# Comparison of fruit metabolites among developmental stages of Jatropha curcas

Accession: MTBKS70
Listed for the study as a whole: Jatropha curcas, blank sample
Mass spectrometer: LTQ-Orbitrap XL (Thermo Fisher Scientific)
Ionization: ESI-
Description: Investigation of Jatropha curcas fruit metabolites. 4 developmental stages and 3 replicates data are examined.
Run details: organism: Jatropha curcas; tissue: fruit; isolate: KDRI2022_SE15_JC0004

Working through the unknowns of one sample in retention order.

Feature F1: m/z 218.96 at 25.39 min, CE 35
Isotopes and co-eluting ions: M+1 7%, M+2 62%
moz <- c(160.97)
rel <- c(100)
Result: Ion formula probably C8H5Cl2O3-.

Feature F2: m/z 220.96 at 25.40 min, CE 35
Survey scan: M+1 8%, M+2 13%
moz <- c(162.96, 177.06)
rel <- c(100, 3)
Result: Ion formula C8H5Cl2O3-; adduct and structure open. The selected precursor is its M+2 isotope peak.

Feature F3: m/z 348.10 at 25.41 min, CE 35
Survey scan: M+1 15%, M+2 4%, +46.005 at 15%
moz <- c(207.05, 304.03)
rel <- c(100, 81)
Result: Tentatively Ampicillin, CC1(C)SC2C(NC(=O)C(N)c3ccccc3)C(=O)N2C1C(=O)O or a related isomer (C16H19N3O4S, [M-H]-). This scan alone may not settle the call.
Candidates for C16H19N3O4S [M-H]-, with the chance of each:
Ampicillin, CC1(C)SC2C(NC(=O)C(N)c3ccccc3)C(=O)N2C1C(=O)O, p=0.56
CC1(C)SC2CN(NC(=O)Cc3ccccc3)C(=O)N2C1C(=O)O, p=0.03
CC1(C(=O)O)CSC2C(NC(=O)C(N)c3ccccc3)C(=O)N2C1, p=0.03
something else, p=0.38

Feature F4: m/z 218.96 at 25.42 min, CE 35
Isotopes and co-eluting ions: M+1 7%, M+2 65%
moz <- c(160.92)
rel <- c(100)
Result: Ion formula probably C8H5Cl2O3-. This scan alone may not settle the call.

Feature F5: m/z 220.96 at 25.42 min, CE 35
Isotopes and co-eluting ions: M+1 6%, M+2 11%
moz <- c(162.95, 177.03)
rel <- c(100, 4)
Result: Ion formula C8H5Cl2O3-; adduct and structure open. The selected precursor is its M+2 isotope peak.

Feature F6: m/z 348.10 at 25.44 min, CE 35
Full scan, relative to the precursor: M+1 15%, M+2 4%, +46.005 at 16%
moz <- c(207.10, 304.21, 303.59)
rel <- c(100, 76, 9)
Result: Tentatively Ampicillin, CC1(C)SC2C(NC(=O)C(N)c3ccccc3)C(=O)N2C1C(=O)O or a related isomer (C16H19N3O4S, [M-H]-). This scan alone may not settle the call.
Candidates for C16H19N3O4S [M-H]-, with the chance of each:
Ampicillin, CC1(C)SC2C(NC(=O)C(N)c3ccccc3)C(=O)N2C1C(=O)O, p=0.56
CC1(C)SC2CN(NC(=O)Cc3ccccc3)C(=O)N2C1C(=O)O, p=0.06
Penicillin T, CC1(C)SC2C(NC(=O)Cc3ccc(N)cc3)C(=O)N2C1C(=O)O, p=0.06
cephradine, CC1=C(C(=O)O)N2C(=O)C(NC(=O)C(N)C3=CCC=CC3)C2SC1, p=0.04
something else, p=0.28

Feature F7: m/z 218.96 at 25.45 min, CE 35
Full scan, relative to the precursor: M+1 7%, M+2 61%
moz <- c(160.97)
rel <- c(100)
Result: Ion formula C8H5Cl2O3-; adduct and structure open. This scan alone may not settle the call.

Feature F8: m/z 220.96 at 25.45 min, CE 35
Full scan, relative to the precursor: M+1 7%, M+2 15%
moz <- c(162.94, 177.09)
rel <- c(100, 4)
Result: Ion formula probably C8H5Cl2O3-. The selected precursor is its M+2 isotope peak.

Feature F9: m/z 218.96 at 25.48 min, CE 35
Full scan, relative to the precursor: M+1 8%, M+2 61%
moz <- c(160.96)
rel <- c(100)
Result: Ion formula C8H5Cl2O3-; adduct and structure open. This scan alone may not settle the call.

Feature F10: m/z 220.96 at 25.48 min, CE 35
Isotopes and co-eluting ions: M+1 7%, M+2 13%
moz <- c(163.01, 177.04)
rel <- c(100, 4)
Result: Ion formula probably C8H5Cl2O3-. The selected precursor is its M+2 isotope peak.

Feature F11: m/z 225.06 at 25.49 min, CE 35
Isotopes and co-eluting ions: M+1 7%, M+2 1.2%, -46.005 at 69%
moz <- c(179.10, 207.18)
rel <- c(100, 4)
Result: Ion formula probably C7H13O8-. This scan alone may not settle the call.

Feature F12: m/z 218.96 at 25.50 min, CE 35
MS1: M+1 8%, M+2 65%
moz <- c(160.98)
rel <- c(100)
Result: Ion formula probably C8H5Cl2O3-. This scan alone may not settle the call.

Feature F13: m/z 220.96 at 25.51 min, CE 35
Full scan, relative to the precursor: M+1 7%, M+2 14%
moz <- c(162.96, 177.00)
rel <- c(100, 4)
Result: Ion formula C8H5Cl2O3-; adduct and structure open. The selected precursor is its M+2 isotope peak.

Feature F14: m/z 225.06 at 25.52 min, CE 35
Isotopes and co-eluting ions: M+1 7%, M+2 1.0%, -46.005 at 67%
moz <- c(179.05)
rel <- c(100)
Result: Ion formula probably C7H13O8-. This scan alone may not settle the call.

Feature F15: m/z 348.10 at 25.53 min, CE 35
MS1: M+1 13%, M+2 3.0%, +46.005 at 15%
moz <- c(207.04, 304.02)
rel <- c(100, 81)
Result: Tentatively Ampicillin, CC1(C)SC2C(NC(=O)C(N)c3ccccc3)C(=O)N2C1C(=O)O or a related isomer (C16H19N3O4S, [M-H]-). This scan alone may not settle the call.
Candidates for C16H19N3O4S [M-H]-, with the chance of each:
Ampicillin, CC1(C)SC2C(NC(=O)C(N)c3ccccc3)C(=O)N2C1C(=O)O, p=0.56
CC1(C)SC2CN(NC(=O)Cc3ccccc3)C(=O)N2C1C(=O)O, p=0.06
Penicillin T, CC1(C)SC2C(NC(=O)Cc3ccc(N)cc3)C(=O)N2C1C(=O)O, p=0.06
cephradine, CC1=C(C(=O)O)N2C(=O)C(NC(=O)C(N)C3=CCC=CC3)C2SC1, p=0.04
something else, p=0.28
